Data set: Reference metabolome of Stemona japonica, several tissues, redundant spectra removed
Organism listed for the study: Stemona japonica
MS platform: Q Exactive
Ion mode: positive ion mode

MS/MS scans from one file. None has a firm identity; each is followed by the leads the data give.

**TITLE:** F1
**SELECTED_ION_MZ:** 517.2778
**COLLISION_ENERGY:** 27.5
1) 517.2768 100 <C27H42NaO8+ (precursor)>
2) 251.1260 5 <C12H20NaO4+>
3) 289.1411 3 <C15H22NaO4+>
4) 307.1524 3 <C15H24NaO5+>
5) 81.0705 2 <C6H9+>
6) 233.1153 2 <C12H18NaO3+>
7) 79.0550 2 <C6H7+>
8) 119.0863 2 <C9H11+>
9) 91.0549 2 <C7H7+>
10) 67.0551 2 <C5H7+>
11) 55.0552 1 <C4H7+>
12) 81.0341 1 <C5H5O+>
13) 204.1384 1
14) 93.0708 1 <C7H9+>
15) 95.0498 1 <C6H7O+>
16) 133.1016 1 <C10H13+>
17) 107.0502 1
18) 157.1012 1 <C12H13+>
19) 121.1022 1 <C9H13+>
20) 233.1536 1 <C15H21O2+>
21) 266.1375 1
22) 267.1592 1 <C15H23O4+>
23) 459.2882 1
24) 83.0862 1 <C6H11+>
25) 105.0707 1 <C8H9+>
26) 109.0656 1 <C7H9O+>
27) 122.0235 1
28) 136.8199 1
Interpretation: Tentative composition C27H42NaO8+. Confidence 0.82.

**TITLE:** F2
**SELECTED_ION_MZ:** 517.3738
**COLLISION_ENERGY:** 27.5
1) 117.0549 100 <C5H9O3+>
2) 383.3153 69 <C23H43O4+>
3) 57.0344 46 <C3H5O+>
4) 81.0706 40 <C6H9+>
5) 95.0861 40 <C7H11+>
6) 69.0706 35 <C5H9+>
7) 67.0550 33 <C5H7+>
8) 83.0862 26 <C6H11+>
9) 474.2017 25
10) 55.0551 21 <C4H7+>
11) 97.1017 21 <C7H13+>
12) 109.1016 18 <C8H13+>
13) 93.0705 18 <C7H9+>
14) 121.1014 17 <C9H13+>
15) 333.2786 17
16) 425.3257 15 <C25H45O5+>
17) 172.9525 12
18) 79.0548 11 <C6H7+>
19) 135.1168 11 <C10H15+>
20) 111.1170 10 <C8H15+>
21) 107.0859 10 <C8H11+>
22) 499.3622 10 <C28H51O7+>
23) 57.0708 9 <C4H9+>
24) 149.0121 9
25) 154.9413 9
26) 61.0293 8 <C2H5O2+>
27) 91.0549 8 <C7H7+>
28) 56.9656 6
Interpretation: Tentative composition C28H53O8+. Confidence 0.84.

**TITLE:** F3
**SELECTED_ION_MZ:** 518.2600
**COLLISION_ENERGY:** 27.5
1) 81.0706 100 <C6H9+>
2) 137.1326 28 <C10H17+>
3) 95.0861 16 <C7H11+>
4) 329.0865 15 <C14H17O9+>
5) 129.0548 10 <C6H9O3+>
6) 127.0392 9 <C6H7O3+>
7) 109.0289 9 <C6H5O2+>
8) 69.0344 8 <C4H5O+>
9) 79.0550 8 <C6H7+>
10) 97.0290 8 <C5H5O2+>
11) 185.0445 7 <C8H9O5+>
12) 145.0497 7 <C6H9O4+>
13) 97.0653 5 <C6H9O+>
14) 518.2664 4
15) 67.0551 4 <C5H7+>
16) 203.0553 4 <C8H11O6+>
17) 85.0290 4
18) 81.0343 4
19) 355.1544 3
20) 311.0761 3
21) 69.0707 2
22) 57.0708 2
Interpretation: Tentative composition C24H40NO11+. Confidence 0.60.

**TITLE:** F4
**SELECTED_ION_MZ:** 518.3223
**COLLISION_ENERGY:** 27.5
1) 459.2482 100 <C21H41NaO7P+>
2) 146.9818 89 <C2H5NaO4P+>
3) 518.3221 75 <C24H50NNaO7P+ (precursor)>
4) 86.0971 58 <C5H12N+>
5) 57.0708 34 <C4H9+>
6) 313.2735 29 <C19H37O3+>
7) 71.0863 21 <C5H11+>
8) 95.0861 11 <C7H11+>
9) 85.1019 11 <C6H13+>
10) 71.0739 9
11) 81.0706 9 <C6H9+>
12) 57.0344 9 <C3H5O+>
13) 109.1015 8 <C8H13+>
14) 67.0550 8 <C5H7+>
15) 83.0861 8 <C6H11+>
16) 69.0707 7 <C5H9+>
17) 97.1018 5 <C7H13+>
18) 55.0550 5 <C4H7+>
19) 104.1076 4 <C5H14NO+>
20) 460.2482 4
21) 123.1170 3
22) 56.0503 3
23) 89.0603 3
24) 188.0078 3
25) 257.2483 2
Interpretation: Likely the lipid LPC 16:0 (C24H50NO7P, [M+Na]+). Confidence 0.73.

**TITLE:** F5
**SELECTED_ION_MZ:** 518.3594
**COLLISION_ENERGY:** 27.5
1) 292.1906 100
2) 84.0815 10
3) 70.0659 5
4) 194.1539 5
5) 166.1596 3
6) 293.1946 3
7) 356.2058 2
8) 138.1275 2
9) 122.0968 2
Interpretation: Ranked ion formulas (unconfirmed): C29H48N3O5+ 0.11. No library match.

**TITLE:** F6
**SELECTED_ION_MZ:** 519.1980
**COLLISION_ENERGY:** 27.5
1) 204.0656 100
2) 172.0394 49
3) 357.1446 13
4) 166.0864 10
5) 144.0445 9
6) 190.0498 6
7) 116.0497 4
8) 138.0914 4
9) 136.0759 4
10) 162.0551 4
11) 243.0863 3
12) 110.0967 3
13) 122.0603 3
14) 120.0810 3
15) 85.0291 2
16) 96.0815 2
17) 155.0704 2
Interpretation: Neutral losses: C6H10O5 to 357.1446. Fragments with one fitting formula: 166.0864 C9H12NO2+. Ranked ion formulas (unconfirmed): C25H31N2O10+ 0.50. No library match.

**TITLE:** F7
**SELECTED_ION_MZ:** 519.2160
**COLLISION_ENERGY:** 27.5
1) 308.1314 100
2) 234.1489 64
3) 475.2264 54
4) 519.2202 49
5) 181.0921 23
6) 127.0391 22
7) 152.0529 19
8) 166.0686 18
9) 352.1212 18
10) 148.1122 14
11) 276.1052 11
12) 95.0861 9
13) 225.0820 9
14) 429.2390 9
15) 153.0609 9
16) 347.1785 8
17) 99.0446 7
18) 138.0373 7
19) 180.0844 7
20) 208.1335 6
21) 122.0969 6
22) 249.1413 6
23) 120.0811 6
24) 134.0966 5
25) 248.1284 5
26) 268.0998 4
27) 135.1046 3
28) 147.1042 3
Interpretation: Neutral losses: CO2 to 475.2264. Fragments with one fitting formula: 148.1122 C10H14N+, 134.0966 C9H12N+, 127.0391 C6H7O3+, 122.0969 C8H12N+, 120.0811 C8H10N+, 99.0446 C5H7O2+, 95.0861 C7H11+. Ranked ion formulas (unconfirmed): C26H35N2O7S+ 0.44. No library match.

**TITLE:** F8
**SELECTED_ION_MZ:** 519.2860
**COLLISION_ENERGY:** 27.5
1) 519.2853 100 <C31H39N2O5+ (precursor)>
2) 84.0815 35 <C5H10N+>
3) 220.1332 22 <C13H18NO2+>
4) 298.1438 8 <C18H20NO3+>
5) 300.1595 7 <C18H22NO3+>
6) 324.1956 6 <C21H26NO2+>
7) 95.0862 5 <C7H11+>
8) 352.1900 5 <C22H26NO3+>
9) 340.1904 4 <C21H26NO3+>
10) 123.0443 4 <C7H7O2+>
11) 366.1939 3
12) 151.0753 2 <C9H11O2+>
13) 137.0599 2 <C8H9O2+>
14) 70.0660 2 <C4H8N+>
15) 123.0807 2 <C8H11O+>
16) 517.2646 2
17) 135.0806 2 <C9H11O+>
18) 148.0760 1 <C9H10NO+>
19) 173.1200 1
20) 67.0551 1
21) 200.1071 1
22) 105.0703 1
23) 146.0605 1
24) 172.1127 1
25) 299.1517 1
26) 501.2753 1
27) 55.0552 1
28) 117.0703 1
Interpretation: Tentative composition C31H39N2O5+. Confidence 0.58.

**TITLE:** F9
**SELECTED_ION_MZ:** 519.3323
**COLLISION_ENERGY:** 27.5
1) 177.0547 100 <C10H9O3+>
2) 145.0285 38 <C9H5O2+>
3) 117.0338 15 <C8H5O+>
4) 89.0392 5 <C7H5+>
5) 519.3309 5 <C30H47O7+ (precursor)>
6) 149.0598 4 <C9H9O2+>
7) 55.0552 2
8) 186.0550 2
9) 69.0707 2
Interpretation: Tentative composition C30H47O7+. Confidence 0.64.

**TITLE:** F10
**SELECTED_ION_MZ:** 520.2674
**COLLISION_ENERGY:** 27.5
1) 335.2578 100 <C21H35O3+>
2) 67.0551 27 <C5H7+>
3) 81.0706 24 <C6H9+>
4) 95.0859 16 <C7H11+>
5) 79.0549 14 <C6H7+>
6) 93.0705 11 <C7H9+>
7) 109.1017 8 <C8H13+>
8) 107.0857 7 <C8H11+>
9) 91.0547 7 <C7H7+>
10) 57.0343 6 <C3H5O+>
11) 121.1014 6 <C9H13+>
12) 55.0551 5 <C4H7+>
13) 98.9845 5 <H4O4P+>
14) 69.0705 5 <C5H9+>
15) 184.0737 4 <C5H15NO4P+>
16) 83.0860 4
17) 119.0856 4
18) 88.0397 3
19) 105.0702 3
20) 133.1017 3
21) 86.0970 3
22) 336.2620 2
23) 95.0497 2
24) 135.1170 2
25) 198.9745 2
26) 53.0395 2
27) 105.0332 2
Interpretation: Tentative composition C24H43NO9P+. Likely class: Glycerophospholipids. Confidence 0.78.

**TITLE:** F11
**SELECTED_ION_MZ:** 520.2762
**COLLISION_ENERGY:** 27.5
1) 340.2119 100 <C18H30NO5+>
2) 314.1962 21 <C16H28NO5+>
3) 290.1755 18
4) 85.0291 15 <C4H5O2+>
5) 99.0445 14 <C5H7O2+>
6) 138.0916 11 <C8H12NO+>
7) 69.0343 9 <C4H5O+>
8) 358.2213 9 <C18H32NO6+>
9) 70.0659 9 <C4H8N+>
10) 264.1601 7 <C15H22NO3+>
11) 264.1953 7 <C16H26NO2+>
12) 220.1335 7 <C13H18NO2+>
13) 322.2014 7 <C18H28NO4+>
14) 202.1231 5 <C13H16NO+>
15) 167.0705 5 <C9H11O3+>
16) 224.1637 5 <C13H22NO2+>
17) 71.0499 5 <C4H7O+>
18) 97.0291 5 <C5H5O2+>
19) 112.0761 5 <C6H10NO+>
20) 179.0703 5 <C10H11O3+>
21) 502.2644 4 <C24H40NO10+>
22) 127.0395 4 <C6H7O3+>
23) 160.0758 4
24) 68.0502 3
25) 81.0342 3
26) 95.0497 3
27) 341.2150 3
28) 355.1353 3
Interpretation: Tentative composition C24H42NO11+. Confidence 0.60.

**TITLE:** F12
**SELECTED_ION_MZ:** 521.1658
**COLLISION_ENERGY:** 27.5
1) 85.0291 100 <C4H5O2+>
2) 273.1121 79 <C16H17O4+>
3) 127.0392 67 <C6H7O3+>
4) 69.0343 48 <C4H5O+>
5) 81.0342 47 <C5H5O+>
6) 109.0288 43 <C6H5O2+>
7) 97.0289 39 <C5H5O2+>
8) 87.0083 33 <C3H3O3+>
9) 81.0706 32 <C6H9+>
10) 105.0187 30 <C3H5O4+>
11) 219.1745 29 <C15H23O+>
12) 145.0495 26 <C6H9O4+>
13) 93.0705 23 <C7H9+>
14) 98.9759 23
15) 159.0289 22 <C6H7O5+>
16) 407.1007 22
17) 99.0445 22 <C5H7O2+>
18) 95.0861 21 <C7H11+>
19) 105.0703 20 <C8H9+>
20) 425.1113 20
21) 71.0500 19 <C4H7O+>
22) 137.0598 18 <C8H9O2+>
23) 220.1779 17
24) 109.1015 17 <C8H13+>
25) 145.1010 16 <C11H13+>
26) 107.0860 16 <C8H11+>
27) 121.1014 16 <C9H13+>
28) 297.1117 16 <C18H17O4+>
Interpretation: Likely formula C25H28O12 ([M+H]+, ion C25H29O12+). Confidence 0.71.

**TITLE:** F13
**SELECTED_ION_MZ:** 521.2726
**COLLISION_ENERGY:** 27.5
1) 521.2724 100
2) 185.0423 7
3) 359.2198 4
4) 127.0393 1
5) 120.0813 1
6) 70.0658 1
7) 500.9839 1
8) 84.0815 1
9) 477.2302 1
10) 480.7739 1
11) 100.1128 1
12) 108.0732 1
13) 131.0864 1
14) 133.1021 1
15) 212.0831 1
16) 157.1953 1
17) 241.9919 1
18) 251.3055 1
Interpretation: Neutral losses: C6H10O5 to 359.2198. Fragments with one fitting formula: 157.1953 C11H25+, 127.0393 C6H7O3+, 120.0813 C8H10N+. Formula: undetermined. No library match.

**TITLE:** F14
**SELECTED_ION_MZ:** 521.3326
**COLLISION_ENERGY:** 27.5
1) 305.2475 100
2) 81.0706 79 <C6H9+>
3) 123.1171 69 <C9H15+>
4) 323.2579 61 <C20H35O3+>
5) 95.0861 54 <C7H11+>
6) 107.0860 48 <C8H11+>
7) 111.0808 48 <C7H11O+>
8) 109.1016 44 <C8H13+>
9) 93.0704 43 <C7H9+>
10) 121.1014 31 <C9H13+>
11) 67.0551 31 <C5H7+>
12) 69.0707 28 <C5H9+>
13) 71.0500 26 <C4H7O+>
14) 85.0291 25 <C4H5O2+>
15) 131.0858 24 <C10H11+>
16) 287.2368 24
17) 105.0702 23 <C8H9+>
18) 209.1175 21 <C12H17O3+>
19) 95.0497 20 <C6H7O+>
20) 135.1169 20 <C10H15+>
21) 119.0859 20 <C9H11+>
22) 133.1013 20 <C10H13+>
23) 210.1202 19
24) 79.0548 19 <C6H7+>
25) 69.0345 16 <C4H5O+>
26) 151.1113 16 <C10H15O+>
27) 209.1535 16 <C13H21O2+>
28) 132.0889 16
Interpretation: Likely formula C26H48O10 ([M+H]+, ion C26H49O10+). Confidence 0.71.

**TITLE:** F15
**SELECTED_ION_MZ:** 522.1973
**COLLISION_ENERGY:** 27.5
1) 281.1171 100 <C18H17O3+>
2) 85.0291 65 <C4H5O2+>
3) 257.1170 42 <C16H17O3+>
4) 127.0391 36 <C6H7O3+>
5) 81.0342 30 <C5H5O+>
6) 87.0082 28 <C3H3O3+>
7) 109.0289 25 <C6H5O2+>
8) 97.0289 24 <C5H5O2+>
9) 69.0343 24 <C4H5O+>
10) 107.0495 23 <C7H7O+>
11) 279.1016 22 <C18H15O3+>
12) 347.1271 20 <C22H19O4+>
13) 269.1168 19 <C17H17O3+>
14) 145.0496 18 <C6H9O4+>
15) 105.0186 17 <C3H5O4+>
16) 159.0287 17 <C6H7O5+>
17) 119.0496 17 <C8H7O+>
18) 299.1276 17 <C18H19O4+>
19) 91.0549 16 <C7H7+>
20) 99.0445 13 <C5H7O2+>
21) 365.1385 12 <C22H21O5+>
22) 73.0292 11 <C3H5O2+>
23) 151.0755 10 <C9H11O2+>
24) 145.0646 10 <C10H9O+>
25) 323.1280 10 <C20H19O4+>
26) 266.0938 9
27) 53.0397 9
28) 293.1180 9 <C19H17O3+>
Interpretation: Likely formula C25H28O11 ([M+NH4]+, ion C25H32NO11+). Confidence 0.80.

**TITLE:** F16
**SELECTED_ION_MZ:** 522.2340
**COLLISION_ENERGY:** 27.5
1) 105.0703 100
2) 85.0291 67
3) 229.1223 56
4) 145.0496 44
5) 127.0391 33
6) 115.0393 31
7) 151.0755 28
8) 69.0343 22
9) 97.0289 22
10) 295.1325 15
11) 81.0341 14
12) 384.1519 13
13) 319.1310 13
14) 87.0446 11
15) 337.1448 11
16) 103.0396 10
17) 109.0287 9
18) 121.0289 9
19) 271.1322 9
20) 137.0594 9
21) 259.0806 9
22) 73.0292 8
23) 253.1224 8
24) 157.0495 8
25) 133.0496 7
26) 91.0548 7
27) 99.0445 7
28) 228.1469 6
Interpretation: Fragments with one fitting formula: 157.0495 C7H9O4+, 151.0755 C9H11O2+, 145.0496 C6H9O4+, 133.0496 C5H9O4+, 127.0391 C6H7O3+, 115.0393 C5H7O3+, 109.0287 C6H5O2+, 105.0703 C8H9+, 103.0396 C4H7O3+, 99.0445 C5H7O2+, 97.0289 C5H5O2+, 91.0548 C7H7+, 87.0446 C4H7O2+, 85.0291 C4H5O2+. Formula: undetermined. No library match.

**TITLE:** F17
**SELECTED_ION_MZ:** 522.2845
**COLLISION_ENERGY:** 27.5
1) 337.2737 100 <C21H37O3+>
2) 184.0735 33 <C5H15NO4P+>
3) 67.0551 26 <C5H7+>
4) 81.0706 26 <C6H9+>
5) 95.0861 19 <C7H11+>
6) 69.0707 16 <C5H9+>
7) 461.2038 13
8) 185.0770 13
9) 55.0552 12 <C4H7+>
10) 86.0971 12 <C5H12N+>
11) 186.0778 9
12) 57.0344 8 <C3H5O+>
13) 125.0000 8 <C2H6O4P+>
14) 109.1015 7 <C8H13+>
15) 93.0705 7 <C7H9+>
16) 79.0550 7 <C6H7+>
17) 83.0862 7 <C6H11+>
18) 98.9847 6 <H4O4P+>
19) 167.9799 6
20) 88.0400 6 <C3H6NO2+>
21) 91.0548 5 <C7H7+>
22) 124.9378 5
23) 107.0857 5 <C8H11+>
24) 87.1004 4
25) 97.1016 4
26) 60.0817 4
27) 105.0705 3
28) 338.2765 3
Interpretation: A weak lead: LPS 18:2, C24H44NO9P, [M+H]+. Confidence 0.52.

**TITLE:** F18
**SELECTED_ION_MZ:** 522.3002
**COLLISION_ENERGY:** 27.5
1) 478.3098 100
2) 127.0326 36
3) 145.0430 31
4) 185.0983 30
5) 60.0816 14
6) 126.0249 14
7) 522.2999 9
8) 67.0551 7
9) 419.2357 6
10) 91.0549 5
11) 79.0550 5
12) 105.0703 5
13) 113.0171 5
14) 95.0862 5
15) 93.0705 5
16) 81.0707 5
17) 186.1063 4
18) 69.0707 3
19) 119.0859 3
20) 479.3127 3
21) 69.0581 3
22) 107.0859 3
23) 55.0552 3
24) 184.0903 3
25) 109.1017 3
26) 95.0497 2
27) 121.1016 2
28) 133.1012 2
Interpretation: Neutral losses: CO2 to 478.3098. Fragments with one fitting formula: 105.0703 C8H9+, 91.0549 C7H7+. Formula: undetermined. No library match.

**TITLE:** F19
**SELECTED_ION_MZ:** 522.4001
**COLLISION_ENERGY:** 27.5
1) 473.3472 100 <C26H49O7+>
2) 381.2998 46
3) 399.3102 31
4) 343.2842 18 <C20H39O4+>
5) 81.0706 18 <C6H9+>
6) 95.0860 16 <C7H11+>
7) 455.3373 14 <C26H47O6+>
8) 184.0734 14 <C9H12O4+•>
9) 67.0551 13 <C5H7+>
10) 193.0497 11 <C10H9O4+>
11) 337.2741 11
12) 149.0234 11 <C8H5O3+>
13) 69.0706 11 <C5H9+>
14) 104.1075 11 <C5H14NO+>
15) 86.0970 10 <C5H12N+>
16) 237.0762 9
17) 57.0707 8 <C4H9+>
18) 55.0551 8 <C4H7+>
19) 83.0862 7 <C6H11+>
20) 312.3264 7 <C20H42NO+>
21) 109.1017 7 <C8H13+>
22) 97.1018 7 <C7H13+>
23) 93.0706 7 <C7H9+>
24) 149.0601 7 <C9H9O2+>
25) 185.0770 7
26) 121.1014 6 <C9H13+>
27) 107.0860 6 <C8H11+>
28) 98.9847 6
Interpretation: Tentative composition C27H56NO8+. Confidence 0.58.
